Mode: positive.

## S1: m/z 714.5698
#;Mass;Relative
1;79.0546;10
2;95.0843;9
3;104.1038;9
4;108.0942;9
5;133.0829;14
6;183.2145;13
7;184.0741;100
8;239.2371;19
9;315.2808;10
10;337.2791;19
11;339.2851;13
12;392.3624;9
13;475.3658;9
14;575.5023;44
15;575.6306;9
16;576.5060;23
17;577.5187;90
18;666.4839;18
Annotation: Small ions: 79.0546 C6H7+. It comes off at 553 s.

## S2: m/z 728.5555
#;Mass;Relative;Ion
1;95.0877;25;
2;125.1309;14;
3;137.0863;21;
4;184.0736;100;
5;247.2377;13;
6;294.3156;20;C20H40N+
7;337.2736;60;C21H37O3+
8;339.2181;17;
9;339.2903;42;C21H39O3+
10;340.2928;22;
11;389.2615;14;
12;392.2863;16;
13;394.2898;17;
14;418.1856;16;
15;587.5267;22;
16;633.4437;16;
17;633.5613;18;
18;684.4943;15;C38H71NO7P+
Annotation: Ion formula probably C41H79NO7P+. Likely class: Glycerophospholipids. A better scan would help confirm this. It comes off at 491 s.

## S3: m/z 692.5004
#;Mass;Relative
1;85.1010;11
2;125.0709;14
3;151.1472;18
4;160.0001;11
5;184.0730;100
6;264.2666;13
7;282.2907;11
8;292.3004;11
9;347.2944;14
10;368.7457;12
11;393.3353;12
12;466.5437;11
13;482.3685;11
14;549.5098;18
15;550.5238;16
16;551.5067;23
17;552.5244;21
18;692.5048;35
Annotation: Small ions: 85.1010 C6H13+. It comes off at 532 s.

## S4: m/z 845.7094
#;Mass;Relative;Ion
1;113.1323;6;C8H17+
2;180.0559;7;
3;184.0730;100;
4;184.1083;7;C6H19NO3P+
5;185.0747;6;
6;186.0897;7;C5H17NO4P+
7;204.0958;8;
8;222.0068;7;
9;309.1447;8;
10;351.1726;6;
11;352.2836;6;C21H38NO3+
12;383.2338;7;
13;441.9359;6;
14;661.6185;10;C46H79NO+•
15;664.6510;6;
16;684.6542;6;
17;686.6614;7;
18;845.7148;10;C48H98N2O7P+ precursor
Annotation: Likely the lipid PC O-40:2 (C48H94NO7P, [M+NH4]+). It comes off at 478 s.

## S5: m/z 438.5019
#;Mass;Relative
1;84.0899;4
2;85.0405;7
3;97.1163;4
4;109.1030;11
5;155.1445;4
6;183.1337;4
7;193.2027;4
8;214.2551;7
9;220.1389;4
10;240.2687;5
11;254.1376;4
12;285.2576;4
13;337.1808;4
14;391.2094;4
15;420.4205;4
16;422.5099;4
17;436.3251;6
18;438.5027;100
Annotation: Ion formula probably C30H64N+. A better scan would help confirm this. It comes off at 555 s.

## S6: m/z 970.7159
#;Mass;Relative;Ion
1;89.1098;16;
2;113.0707;14;
3;117.1011;14;
4;262.2487;18;
5;264.2651;66;
6;265.2639;16;
7;537.9579;14;
8;610.5932;29;C42H76NO+
9;628.6001;100;C42H78NO2+
10;628.6759;14;C44H86N+
11;629.6031;99;C39H81O5+
12;630.6148;27;C42H80NO2+
13;630.6789;14;
14;631.6230;14;
15;697.3701;14;
16;952.7059;20;C54H98NO12+
17;953.7057;22;
18;954.7078;15;
Annotation: Likely the lipid Hex2Cer 42:3;O2 (C54H99NO13, [M+H]+). It comes off at 573 s.

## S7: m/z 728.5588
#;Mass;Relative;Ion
1;83.0850;14;C6H11+
2;108.0964;13;
3;109.1011;14;C8H13+
4;121.0994;13;
5;174.1362;12;
6;184.0732;92;
7;229.9976;13;C8H7O6P+•
8;326.6589;12;
9;337.2740;100;C21H37O3+
10;338.2776;32;
11;339.2881;56;C21H39O3+
12;340.2925;25;
13;390.2760;23;C20H41NO4P+
14;392.2928;14;
15;460.2757;15;
16;466.3599;12;
17;587.5299;12;
18;588.5397;15;
Annotation: Ion formula probably C41H79NO7P+. Likely class: Glycerophospholipids. It comes off at 523 s.

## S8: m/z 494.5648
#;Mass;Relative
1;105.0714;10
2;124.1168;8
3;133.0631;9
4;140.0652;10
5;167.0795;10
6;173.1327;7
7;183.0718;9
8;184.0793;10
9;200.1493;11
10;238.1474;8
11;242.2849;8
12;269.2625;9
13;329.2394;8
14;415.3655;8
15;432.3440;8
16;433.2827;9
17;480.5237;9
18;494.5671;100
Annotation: Ion formula probably C34H72N+. A better scan would help confirm this. It comes off at 517 s.

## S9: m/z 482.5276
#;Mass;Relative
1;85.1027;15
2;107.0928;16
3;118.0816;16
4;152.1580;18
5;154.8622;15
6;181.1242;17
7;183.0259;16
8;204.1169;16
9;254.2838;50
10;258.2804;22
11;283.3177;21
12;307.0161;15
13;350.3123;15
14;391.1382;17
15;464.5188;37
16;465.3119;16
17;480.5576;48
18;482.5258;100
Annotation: The ion is C32H68NO+. A better scan would help confirm this. Some main peaks are unassigned, so the spectrum may be mixed. It comes off at 529 s.

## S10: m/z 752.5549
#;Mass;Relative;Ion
1;124.9997;9;C2H6O4P+
2;146.9801;9;
3;184.0740;100;
4;337.2746;17;C21H37O3+
5;339.2882;10;C21H39O3+
6;361.2742;25;C23H37O3+
7;362.2787;11;
8;364.2668;9;
9;387.2860;12;
10;389.3044;15;C25H41O3+
11;390.3072;14;
12;392.2888;14;
13;570.5225;10;C38H68NO2+
14;612.5300;8;
15;613.5502;12;
16;694.5098;16;
17;695.4902;9;
18;750.6277;9;
Annotation: Ion formula probably C43H79NO7P+. A better scan would help confirm this. It comes off at 573 s.

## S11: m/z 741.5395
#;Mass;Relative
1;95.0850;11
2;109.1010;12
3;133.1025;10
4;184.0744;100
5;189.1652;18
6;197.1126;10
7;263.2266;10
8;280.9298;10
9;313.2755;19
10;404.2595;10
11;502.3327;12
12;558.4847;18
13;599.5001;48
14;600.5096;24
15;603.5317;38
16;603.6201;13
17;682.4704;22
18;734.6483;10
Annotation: Small ions: 109.1010 C8H13+, 95.0850 C7H11+. It comes off at 492 s.

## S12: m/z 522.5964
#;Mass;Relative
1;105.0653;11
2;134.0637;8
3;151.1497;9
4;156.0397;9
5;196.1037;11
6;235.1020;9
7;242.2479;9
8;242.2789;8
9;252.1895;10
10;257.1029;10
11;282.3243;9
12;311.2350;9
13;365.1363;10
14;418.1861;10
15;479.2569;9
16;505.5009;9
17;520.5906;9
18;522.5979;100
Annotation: Ion formula probably C36H76N+. It comes off at 520 s.

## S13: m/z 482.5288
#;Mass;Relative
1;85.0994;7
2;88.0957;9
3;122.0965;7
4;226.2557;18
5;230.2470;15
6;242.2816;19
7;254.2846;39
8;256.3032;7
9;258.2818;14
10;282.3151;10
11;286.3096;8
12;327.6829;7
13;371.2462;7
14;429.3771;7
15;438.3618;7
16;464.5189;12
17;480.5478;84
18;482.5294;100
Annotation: The ion is C32H68NO+. A better scan would help confirm this. It comes off at 561 s.

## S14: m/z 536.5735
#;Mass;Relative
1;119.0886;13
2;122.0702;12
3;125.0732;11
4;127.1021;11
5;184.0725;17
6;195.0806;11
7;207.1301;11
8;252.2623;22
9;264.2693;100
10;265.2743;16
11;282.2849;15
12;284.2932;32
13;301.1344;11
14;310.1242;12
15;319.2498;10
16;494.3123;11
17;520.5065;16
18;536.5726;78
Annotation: Ion formula probably C36H74NO+. A better scan would help confirm this. It comes off at 533 s.

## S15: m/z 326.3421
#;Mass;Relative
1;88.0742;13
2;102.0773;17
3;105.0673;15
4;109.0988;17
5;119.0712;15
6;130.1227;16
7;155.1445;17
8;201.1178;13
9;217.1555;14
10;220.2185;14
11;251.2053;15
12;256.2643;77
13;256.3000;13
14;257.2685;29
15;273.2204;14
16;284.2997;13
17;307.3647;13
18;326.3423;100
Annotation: [M+H]+ of C21H43NO; a weak lead is amylamine-C16:0, CCCCCCCCCCCCCCCC(=O)NCCCCC or something close to it. Some main peaks are unassigned, so the spectrum may be mixed. It comes off at 581 s.

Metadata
Instrument: maXis
Sample: run type: blank
Project: WinCF pH Experiments
